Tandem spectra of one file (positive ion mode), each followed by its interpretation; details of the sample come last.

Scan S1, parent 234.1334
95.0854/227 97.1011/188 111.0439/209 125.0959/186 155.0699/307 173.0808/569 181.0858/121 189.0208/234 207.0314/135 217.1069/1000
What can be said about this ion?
[M+NH4]+ of C10H16O5; best candidate, uncertain: Lactone G (AA-DEG), O=C1CCCCC(=O)OCCOCCO1. Confidence 0.50. Retention time: 458 s.
Assigned peaks: 95.0854 = C7H11+; 97.1011 = C7H13+; 111.0439 = C6H7O2+; 125.0959 = C8H13O+; 155.0699 = C8H11O3+; 173.0808 = C8H13O4+; 181.0858 = C10H13O3+; 217.1069 = C10H17O5+
Candidates for C10H16O5 [M+NH4]+, with the chance of each: Lactone G (AA-DEG), O=C1CCCCC(=O)OCCOCCO1 0.50; not listed 0.50

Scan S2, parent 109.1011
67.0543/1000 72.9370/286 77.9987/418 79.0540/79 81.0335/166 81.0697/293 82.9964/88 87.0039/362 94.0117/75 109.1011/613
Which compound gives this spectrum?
Best ion formula, uncertain: C8H13+. Confidence 0.88. Retention time: 457 s.
Assigned peaks: 67.0543 = C5H7+; 79.0540 = C6H7+; 81.0697 = C6H9+; 109.1011 = C8H13+ (precursor)

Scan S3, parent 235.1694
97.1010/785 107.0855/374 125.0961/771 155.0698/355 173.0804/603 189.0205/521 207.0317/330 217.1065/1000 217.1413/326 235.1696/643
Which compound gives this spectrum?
Best ion formula, uncertain: C15H23O2+. Retention time: 458 s.

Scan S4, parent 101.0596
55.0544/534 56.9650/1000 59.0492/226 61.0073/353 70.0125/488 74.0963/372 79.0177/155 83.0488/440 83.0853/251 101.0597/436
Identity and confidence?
C5H9O2+; most likely C5H8O2 as [M+H]+. No structure assigned. Much of the strong signal is not assigned to this ion. Retention time: 463 s.

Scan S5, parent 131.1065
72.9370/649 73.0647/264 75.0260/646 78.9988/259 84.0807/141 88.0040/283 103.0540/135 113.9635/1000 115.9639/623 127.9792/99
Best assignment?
Fragments with one fitting formula: 84.0807 C5H10N+, 73.0647 C4H9O+. Retention time: 461 s.

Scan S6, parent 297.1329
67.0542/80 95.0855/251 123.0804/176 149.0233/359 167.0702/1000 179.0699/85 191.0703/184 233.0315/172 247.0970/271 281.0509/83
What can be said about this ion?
C15H21O6+; most likely C15H20O6 as [M+H]+. No structure assigned. Confidence 0.84. Retention time: 460 s.
Assigned peaks: 67.0542 = C5H7+; 95.0855 = C7H11+; 123.0804 = C8H11O+; 149.0233 = C8H5O3+; 167.0702 = C9H11O3+; 179.0699 = C10H11O3+; 191.0703 = C11H11O3+; 247.0970 = C14H15O4+

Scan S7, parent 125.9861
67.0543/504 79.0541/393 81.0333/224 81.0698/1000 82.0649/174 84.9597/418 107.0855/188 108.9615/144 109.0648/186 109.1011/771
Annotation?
Unassigned. Retention time: 461 s.

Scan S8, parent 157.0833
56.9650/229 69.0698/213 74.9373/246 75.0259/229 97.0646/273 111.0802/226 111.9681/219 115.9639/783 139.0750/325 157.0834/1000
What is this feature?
Best ion formula, uncertain: C6H14NaO3+. This ion alone may not settle the call. Much of the strong signal is not assigned to this ion. Retention time: 460 s.

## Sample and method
The study covers: Bacteria, Fungi
Mass spectrometer: Q Exactive Plus
This injection: method: reverse phase LC-MS/MS, Q Exactive Plus; material: wood shavings extract; extract: 50% methanol soak
Study: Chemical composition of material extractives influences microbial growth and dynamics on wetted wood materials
Keywords: metabolomics, built environment, wood
Repository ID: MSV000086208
